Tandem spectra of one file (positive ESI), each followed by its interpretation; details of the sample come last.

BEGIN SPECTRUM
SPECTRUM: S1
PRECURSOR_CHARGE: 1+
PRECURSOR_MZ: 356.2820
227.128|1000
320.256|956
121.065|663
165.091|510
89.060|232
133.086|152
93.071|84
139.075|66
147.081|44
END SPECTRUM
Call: [M+NH4]+ of C20H34O4; best candidate, uncertain: CC(C)(C)CC(C)(C)c1ccc(OCCOCCOCCO)cc1. tR 380 s.
Assigned peaks: 227.128 = C12H19O4+ (C8H19N lost); 165.091 = C10H13O2+ (C10H25NO2 lost); 147.081 = C10H11O+; 139.075 = C8H11O2+; 121.065 = C8H9O+; 93.071 = C7H9+
Candidates for C20H34O4 [M+NH4]+, with the chance of each: CC(C)(C)CC(C)(C)c1ccc(OCCOCCOCCO)cc1: 0.69; CCCCCC(C)(C)c1ccc(OCCOCCOCCO)cc1: 0.03; other: 0.28

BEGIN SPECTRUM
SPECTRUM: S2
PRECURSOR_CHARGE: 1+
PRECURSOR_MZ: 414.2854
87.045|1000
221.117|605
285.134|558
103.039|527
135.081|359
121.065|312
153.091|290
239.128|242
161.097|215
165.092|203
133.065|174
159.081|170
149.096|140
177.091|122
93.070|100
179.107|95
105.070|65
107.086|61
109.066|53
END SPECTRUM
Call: C22H40NO6+; most likely C22H36O6 as [M+NH4]+. No structure assigned. tR 380 s.
Assigned peaks: 285.134 = C14H21O6+ (C8H19N lost); 239.128 = C13H19O4+ (C9H21NO2 lost); 221.117 = C13H17O3+ (C9H23NO3 lost); 179.107 = C11H15O2+; 177.091 = C11H13O2+; 165.092 = C10H13O2+; 161.097 = C11H13O+; 159.081 = C11H11O+; 153.091 = C9H13O2+; 149.096 = C10H13O+; 135.081 = C9H11O+; 133.065 = C9H9O+; 121.065 = C8H9O+; 109.066 = C7H9O+; 107.086 = C8H11+; 105.070 = C8H9+; 103.039 = C4H7O3+; 93.070 = C7H9+; 87.045 = C4H7O2+
Candidates for C22H36O6 [M+NH4]+, with the chance of each: CC(C)(C)CC(C)(C)c1ccc(OCCOCCOCCOCC(=O)O)cc1 (in silico): 0.11; 2-[2-[2-[2-(4-octylphenoxy)ethoxy]ethoxy]ethoxy]acetic acid, CCCCCCCCc1ccc(OCCOCCOCCOCC(=O)O)cc1: 0.08; CCCCCC(C)(C)c1ccc(OCCOCCOCCOCC(=O)O)cc1: 0.05; other: 0.76

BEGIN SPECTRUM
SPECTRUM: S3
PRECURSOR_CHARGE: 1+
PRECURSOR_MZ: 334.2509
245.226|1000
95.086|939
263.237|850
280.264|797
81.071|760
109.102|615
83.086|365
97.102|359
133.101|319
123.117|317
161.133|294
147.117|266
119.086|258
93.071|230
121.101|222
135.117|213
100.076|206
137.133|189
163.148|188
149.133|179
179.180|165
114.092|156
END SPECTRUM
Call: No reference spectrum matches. No formula scored well. Small ions: 161.133 C12H17+, 149.133 C11H17+, 147.117 C11H15+, 137.133 C10H17+, 135.117 C10H15+, 133.101 C10H13+, 123.117 C9H15+, 121.101 C9H13+, 119.086 C9H11+, 114.092 C6H12NO+, 109.102 C8H13+, 100.076 C5H10NO+, 97.102 C7H13+, 95.086 C7H11+, 93.071 C7H9+, 83.086 C6H11+, 81.071 C6H9+. tR 382 s.

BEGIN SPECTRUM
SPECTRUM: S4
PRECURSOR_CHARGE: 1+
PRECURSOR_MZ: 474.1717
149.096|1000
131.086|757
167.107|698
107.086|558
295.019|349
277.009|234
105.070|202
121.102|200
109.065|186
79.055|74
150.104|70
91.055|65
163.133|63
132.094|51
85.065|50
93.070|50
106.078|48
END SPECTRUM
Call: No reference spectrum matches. No formula scored well. Small ions: 163.133 C8H19O3+, 131.086 C10H11+, 121.102 C9H13+, 109.065 C7H9O+, 107.086 C8H11+, 105.070 C8H9+, 93.070 C7H9+, 91.055 C7H7+, 85.065 C5H9O+, 79.055 C6H7+. tR 385 s.

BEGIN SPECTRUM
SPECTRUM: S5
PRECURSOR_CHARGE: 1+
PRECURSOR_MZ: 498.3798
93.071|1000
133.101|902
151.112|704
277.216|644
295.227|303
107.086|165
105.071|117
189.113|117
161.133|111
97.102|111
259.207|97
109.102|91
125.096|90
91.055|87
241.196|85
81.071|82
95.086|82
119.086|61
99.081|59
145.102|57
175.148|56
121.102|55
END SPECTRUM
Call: Ion formula probably C28H52NO6+. This ion alone may not settle the call. tR 386 s.
Assigned peaks: 295.227 = C18H31O3+; 277.216 = C18H29O2+; 259.207 = C18H27O+; 241.196 = C18H25+; 189.113 = C9H17O4+; 175.148 = C13H19+; 161.133 = C12H17+; 151.112 = C10H15O+; 145.102 = C11H13+; 133.101 = C10H13+; 125.096 = C8H13O+; 121.102 = C9H13+; 119.086 = C9H11+; 109.102 = C8H13+; 107.086 = C8H11+; 105.071 = C8H9+; 99.081 = C6H11O+; 97.102 = C7H13+; 95.086 = C7H11+; 93.071 = C7H9+; 91.055 = C7H7+; 81.071 = C6H9+

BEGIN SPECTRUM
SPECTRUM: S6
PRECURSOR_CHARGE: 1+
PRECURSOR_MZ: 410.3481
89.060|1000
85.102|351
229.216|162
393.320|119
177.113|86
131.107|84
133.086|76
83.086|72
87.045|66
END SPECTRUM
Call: Tentatively 2-[2-[2-[2-(2-undecoxyethoxy)ethoxy]ethoxy]ethoxy]ethanol, CCCCCCCCCCCOCCOCCOCCOCCOCCO or a related isomer (C21H44O6, [M+NH4]+). tR 390 s.
Assigned peaks: 131.107 = C7H15O2+; 87.045 = C4H7O2+; 85.102 = C6H13+; 83.086 = C6H11+

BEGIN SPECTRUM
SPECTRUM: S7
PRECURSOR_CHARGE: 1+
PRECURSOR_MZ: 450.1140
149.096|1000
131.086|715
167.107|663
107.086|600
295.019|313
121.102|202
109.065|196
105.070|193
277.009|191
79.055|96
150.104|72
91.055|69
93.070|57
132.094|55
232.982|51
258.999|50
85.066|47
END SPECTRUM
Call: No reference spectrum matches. Ranked ion formulas (unconfirmed): C28H17FNO4+ (95% of fragment height). Small ions: 131.086 C10H11+, 121.102 C9H13+, 109.065 C7H9O+, 107.086 C8H11+, 105.070 C8H9+, 93.070 C7H9+, 91.055 C7H7+, 79.055 C6H7+. tR 391 s.

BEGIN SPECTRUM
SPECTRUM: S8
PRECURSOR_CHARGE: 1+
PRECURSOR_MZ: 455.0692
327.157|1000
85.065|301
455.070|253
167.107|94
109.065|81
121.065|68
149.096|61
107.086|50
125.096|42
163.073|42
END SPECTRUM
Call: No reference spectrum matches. No formula scored well. Small ions: 121.065 C8H9O+, 109.065 C7H9O+, 107.086 C8H11+, 85.065 C5H9O+. tR 391 s.

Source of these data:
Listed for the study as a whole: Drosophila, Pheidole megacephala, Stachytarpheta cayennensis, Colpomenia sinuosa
MS platform: Q Exactive
Preparation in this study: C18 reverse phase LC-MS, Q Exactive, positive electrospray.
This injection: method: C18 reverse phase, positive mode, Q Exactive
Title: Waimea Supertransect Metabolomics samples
